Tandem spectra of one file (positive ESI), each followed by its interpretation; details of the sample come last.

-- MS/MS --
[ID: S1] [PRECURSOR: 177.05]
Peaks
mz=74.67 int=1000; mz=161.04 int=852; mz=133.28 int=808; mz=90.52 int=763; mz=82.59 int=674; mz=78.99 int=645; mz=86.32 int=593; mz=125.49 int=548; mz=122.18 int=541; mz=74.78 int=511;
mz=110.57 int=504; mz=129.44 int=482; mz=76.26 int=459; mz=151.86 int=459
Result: Ion formula probably C10H9O3+. The call may need more than this one scan. RT = 19.9 min CE 15.

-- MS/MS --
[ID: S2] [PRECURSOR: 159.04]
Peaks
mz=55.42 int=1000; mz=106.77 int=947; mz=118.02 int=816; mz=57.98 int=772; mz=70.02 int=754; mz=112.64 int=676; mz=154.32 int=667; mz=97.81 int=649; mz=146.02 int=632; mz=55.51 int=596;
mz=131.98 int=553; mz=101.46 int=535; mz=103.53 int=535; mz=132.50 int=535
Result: Ion formula probably C10H7O2+. The call may need more than this one scan. RT = 22.4 min CE 15.

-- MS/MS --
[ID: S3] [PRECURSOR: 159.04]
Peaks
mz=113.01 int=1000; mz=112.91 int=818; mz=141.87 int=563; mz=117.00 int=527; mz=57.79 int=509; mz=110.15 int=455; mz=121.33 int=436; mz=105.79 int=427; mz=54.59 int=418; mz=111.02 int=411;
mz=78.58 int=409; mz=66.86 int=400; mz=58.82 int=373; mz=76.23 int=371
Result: Ion formula probably C10H7O2+. The call may need more than this one scan. RT = 13.3 min CE 15.

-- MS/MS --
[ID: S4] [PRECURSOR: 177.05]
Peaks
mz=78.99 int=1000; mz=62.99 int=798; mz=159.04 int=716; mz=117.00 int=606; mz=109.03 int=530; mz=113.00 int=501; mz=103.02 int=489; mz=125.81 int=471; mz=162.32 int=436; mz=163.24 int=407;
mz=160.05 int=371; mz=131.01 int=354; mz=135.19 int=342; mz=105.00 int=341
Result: Ion formula probably C10H9O3+. The call may need more than this one scan. RT = 13.9 min CE 15.

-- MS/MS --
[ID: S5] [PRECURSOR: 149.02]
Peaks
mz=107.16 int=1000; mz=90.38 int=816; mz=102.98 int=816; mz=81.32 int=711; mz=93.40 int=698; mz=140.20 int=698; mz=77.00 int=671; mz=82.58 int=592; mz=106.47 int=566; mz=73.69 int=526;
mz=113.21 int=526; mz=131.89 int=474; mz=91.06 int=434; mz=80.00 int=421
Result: Ion formula probably C8H5O3+. The call may need more than this one scan. RT = 8.3 min CE 15.

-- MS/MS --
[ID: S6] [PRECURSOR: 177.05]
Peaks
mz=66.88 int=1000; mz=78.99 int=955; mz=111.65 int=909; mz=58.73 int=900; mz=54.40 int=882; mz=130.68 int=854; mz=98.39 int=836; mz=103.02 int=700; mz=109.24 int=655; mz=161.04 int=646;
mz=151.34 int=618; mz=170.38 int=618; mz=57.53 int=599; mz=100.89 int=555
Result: Ion formula probably C10H9O3+. The call may need more than this one scan. RT = 19.0 min CE 15.

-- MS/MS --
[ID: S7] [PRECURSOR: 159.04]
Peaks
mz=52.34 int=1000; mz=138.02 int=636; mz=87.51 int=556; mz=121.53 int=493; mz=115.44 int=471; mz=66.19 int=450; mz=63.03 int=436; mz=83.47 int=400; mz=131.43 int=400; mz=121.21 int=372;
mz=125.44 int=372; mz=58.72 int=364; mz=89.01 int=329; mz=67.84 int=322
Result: Ion formula probably C10H7O2+. The call may need more than this one scan. RT = 18.5 min CE 15.

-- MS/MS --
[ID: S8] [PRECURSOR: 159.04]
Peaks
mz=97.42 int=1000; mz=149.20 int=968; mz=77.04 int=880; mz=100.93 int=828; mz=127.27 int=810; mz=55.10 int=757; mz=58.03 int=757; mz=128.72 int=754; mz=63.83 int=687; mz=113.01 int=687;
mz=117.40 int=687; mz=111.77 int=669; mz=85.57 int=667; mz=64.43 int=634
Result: Ion formula probably C10H7O2+. The call may need more than this one scan. RT = 17.3 min CE 15.

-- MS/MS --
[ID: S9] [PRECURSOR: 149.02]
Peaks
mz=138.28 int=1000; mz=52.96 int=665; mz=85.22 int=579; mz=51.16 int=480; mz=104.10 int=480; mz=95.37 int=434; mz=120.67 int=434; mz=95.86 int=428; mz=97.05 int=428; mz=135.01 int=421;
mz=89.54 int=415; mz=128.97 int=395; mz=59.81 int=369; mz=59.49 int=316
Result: Ion formula probably C8H5O3+. This scan alone may not settle the call. RT = 13.3 min CE 15.

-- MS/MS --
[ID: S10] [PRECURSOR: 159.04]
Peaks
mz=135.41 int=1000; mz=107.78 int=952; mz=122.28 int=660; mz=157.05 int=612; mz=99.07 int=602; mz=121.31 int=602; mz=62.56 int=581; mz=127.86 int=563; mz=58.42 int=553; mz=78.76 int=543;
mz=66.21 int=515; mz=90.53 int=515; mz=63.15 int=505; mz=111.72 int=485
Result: Ion formula probably C10H7O2+. The call may need more than this one scan. RT = 20.7 min CE 15.

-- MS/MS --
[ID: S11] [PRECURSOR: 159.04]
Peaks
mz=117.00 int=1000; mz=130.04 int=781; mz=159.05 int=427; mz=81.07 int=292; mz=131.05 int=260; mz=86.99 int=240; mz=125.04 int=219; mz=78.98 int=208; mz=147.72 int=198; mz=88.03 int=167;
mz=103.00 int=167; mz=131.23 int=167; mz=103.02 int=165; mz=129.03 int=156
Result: Ion formula probably C10H7O2+. The call may need more than this one scan. RT = 3.8 min CE 15.

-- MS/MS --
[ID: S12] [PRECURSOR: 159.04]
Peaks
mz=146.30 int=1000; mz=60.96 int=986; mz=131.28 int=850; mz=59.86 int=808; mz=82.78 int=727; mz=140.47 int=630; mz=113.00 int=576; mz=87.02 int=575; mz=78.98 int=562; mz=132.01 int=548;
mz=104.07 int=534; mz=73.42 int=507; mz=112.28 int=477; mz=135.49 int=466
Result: Ion formula probably C10H7O2+. The call may need more than this one scan. RT = 15.2 min CE 15.

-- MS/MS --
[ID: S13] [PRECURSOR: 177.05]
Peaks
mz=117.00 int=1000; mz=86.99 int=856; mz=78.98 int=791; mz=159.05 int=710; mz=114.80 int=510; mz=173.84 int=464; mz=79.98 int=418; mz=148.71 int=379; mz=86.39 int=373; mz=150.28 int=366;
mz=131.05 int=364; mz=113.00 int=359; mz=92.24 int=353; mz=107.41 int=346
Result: Ion formula probably C10H9O3+. The call may need more than this one scan. RT = 12.9 min CE 15.

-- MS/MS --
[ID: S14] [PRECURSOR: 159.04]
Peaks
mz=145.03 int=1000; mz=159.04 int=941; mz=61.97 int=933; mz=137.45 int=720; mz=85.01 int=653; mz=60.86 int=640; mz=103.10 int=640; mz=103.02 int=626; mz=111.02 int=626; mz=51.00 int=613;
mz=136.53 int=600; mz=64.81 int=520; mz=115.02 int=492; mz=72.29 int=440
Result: Ion formula probably C10H7O2+. The call may need more than this one scan. RT = 14.7 min CE 15.

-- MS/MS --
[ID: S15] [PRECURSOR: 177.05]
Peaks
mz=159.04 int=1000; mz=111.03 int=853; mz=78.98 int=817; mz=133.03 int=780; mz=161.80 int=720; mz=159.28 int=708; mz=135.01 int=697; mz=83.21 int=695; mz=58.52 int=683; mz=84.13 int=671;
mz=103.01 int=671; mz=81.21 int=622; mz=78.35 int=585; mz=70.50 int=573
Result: Ion formula probably C10H9O3+. The call may need more than this one scan. RT = 14.7 min CE 15.

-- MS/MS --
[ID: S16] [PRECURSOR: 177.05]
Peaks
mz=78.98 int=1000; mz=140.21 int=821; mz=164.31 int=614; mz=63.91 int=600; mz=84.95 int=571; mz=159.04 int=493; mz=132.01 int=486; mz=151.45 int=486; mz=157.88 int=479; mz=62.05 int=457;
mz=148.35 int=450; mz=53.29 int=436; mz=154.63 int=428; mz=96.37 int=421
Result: Ion formula probably C10H9O3+. The call may need more than this one scan. RT = 21.9 min CE 15.

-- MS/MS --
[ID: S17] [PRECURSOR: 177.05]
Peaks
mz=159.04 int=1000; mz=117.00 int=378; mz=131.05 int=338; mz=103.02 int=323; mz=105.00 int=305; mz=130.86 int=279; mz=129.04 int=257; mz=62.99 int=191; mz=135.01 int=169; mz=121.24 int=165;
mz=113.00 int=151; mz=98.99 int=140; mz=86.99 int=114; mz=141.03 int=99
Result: Ion formula probably C10H9O3+. The call may need more than this one scan. RT = 15.8 min CE 15.

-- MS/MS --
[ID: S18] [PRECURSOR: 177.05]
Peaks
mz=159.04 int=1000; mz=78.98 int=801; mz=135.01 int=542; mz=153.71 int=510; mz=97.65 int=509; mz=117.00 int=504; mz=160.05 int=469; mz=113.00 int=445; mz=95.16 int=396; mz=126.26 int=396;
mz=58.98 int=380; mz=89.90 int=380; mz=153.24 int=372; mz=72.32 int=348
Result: Ion formula probably C10H9O3+. The call may need more than this one scan. RT = 9.9 min CE 15.

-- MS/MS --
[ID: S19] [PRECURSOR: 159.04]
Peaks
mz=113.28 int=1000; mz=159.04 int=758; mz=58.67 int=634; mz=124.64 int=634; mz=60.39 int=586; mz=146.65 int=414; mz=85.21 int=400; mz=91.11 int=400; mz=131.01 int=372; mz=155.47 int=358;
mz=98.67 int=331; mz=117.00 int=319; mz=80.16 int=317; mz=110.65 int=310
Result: Ion formula probably C10H7O2+. The call may need more than this one scan. RT = 8.3 min CE 15.

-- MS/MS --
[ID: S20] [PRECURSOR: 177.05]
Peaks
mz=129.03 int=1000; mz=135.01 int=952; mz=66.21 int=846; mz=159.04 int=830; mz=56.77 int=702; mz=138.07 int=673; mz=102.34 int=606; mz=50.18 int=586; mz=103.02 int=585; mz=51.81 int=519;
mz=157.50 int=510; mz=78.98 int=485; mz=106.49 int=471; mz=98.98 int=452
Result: Ion formula probably C10H9O3+. The call may need more than this one scan. RT = 11.1 min CE 15.

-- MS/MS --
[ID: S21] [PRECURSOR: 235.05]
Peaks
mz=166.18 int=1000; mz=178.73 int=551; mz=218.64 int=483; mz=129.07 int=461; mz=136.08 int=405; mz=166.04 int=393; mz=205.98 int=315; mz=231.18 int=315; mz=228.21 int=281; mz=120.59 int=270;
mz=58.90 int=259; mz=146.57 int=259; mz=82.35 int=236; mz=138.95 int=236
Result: Ion formula probably C11H11N2O2S+. The call may need more than this one scan. RT = 21.4 min CE 15.

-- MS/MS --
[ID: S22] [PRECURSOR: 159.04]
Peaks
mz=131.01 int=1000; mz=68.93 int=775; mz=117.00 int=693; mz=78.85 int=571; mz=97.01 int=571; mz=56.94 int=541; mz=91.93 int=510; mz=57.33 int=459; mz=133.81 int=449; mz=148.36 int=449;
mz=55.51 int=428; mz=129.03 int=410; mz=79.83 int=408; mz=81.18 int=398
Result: Ion formula probably C10H7O2+. The call may need more than this one scan. RT = 10.6 min CE 15.

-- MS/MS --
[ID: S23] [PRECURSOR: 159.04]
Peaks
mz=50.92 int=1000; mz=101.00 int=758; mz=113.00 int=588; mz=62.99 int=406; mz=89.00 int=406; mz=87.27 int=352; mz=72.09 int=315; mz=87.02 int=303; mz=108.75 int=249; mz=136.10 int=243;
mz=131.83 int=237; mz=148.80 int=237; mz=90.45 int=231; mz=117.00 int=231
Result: Ion formula probably C10H7O2+. The call may need more than this one scan. RT = 9.8 min CE 15.

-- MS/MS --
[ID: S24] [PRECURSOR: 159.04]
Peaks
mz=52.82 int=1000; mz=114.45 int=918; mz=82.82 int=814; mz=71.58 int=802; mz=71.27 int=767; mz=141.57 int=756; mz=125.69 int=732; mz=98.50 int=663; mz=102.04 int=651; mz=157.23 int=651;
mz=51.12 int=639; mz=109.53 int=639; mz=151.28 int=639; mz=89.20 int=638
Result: Ion formula probably C10H7O2+. The call may need more than this one scan. RT = 19.9 min CE 15.

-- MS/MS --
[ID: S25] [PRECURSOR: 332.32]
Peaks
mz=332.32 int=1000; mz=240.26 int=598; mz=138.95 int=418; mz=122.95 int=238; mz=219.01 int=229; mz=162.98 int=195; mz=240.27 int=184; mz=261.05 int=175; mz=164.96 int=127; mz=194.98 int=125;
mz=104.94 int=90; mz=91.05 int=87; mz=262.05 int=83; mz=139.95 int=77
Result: Ion formula probably C19H42NO3+. The call may need more than this one scan. RT = 10.5 min CE 15.

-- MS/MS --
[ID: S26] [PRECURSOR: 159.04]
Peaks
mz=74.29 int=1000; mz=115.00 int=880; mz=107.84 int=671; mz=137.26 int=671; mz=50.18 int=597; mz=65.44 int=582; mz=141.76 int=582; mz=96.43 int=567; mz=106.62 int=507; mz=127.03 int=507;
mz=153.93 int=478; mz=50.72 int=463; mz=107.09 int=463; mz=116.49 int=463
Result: Ion formula probably C10H7O2+. The call may need more than this one scan. RT = 16.9 min CE 15.

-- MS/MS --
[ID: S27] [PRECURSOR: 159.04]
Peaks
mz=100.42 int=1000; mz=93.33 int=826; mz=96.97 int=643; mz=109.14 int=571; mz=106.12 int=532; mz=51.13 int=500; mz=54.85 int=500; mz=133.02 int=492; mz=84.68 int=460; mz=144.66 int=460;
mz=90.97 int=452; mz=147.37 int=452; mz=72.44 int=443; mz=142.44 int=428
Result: Ion formula probably C10H7O2+. The call may need more than this one scan. RT = 2.5 min CE 15.

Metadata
Acquired on: Waters SYNAPT G2-S
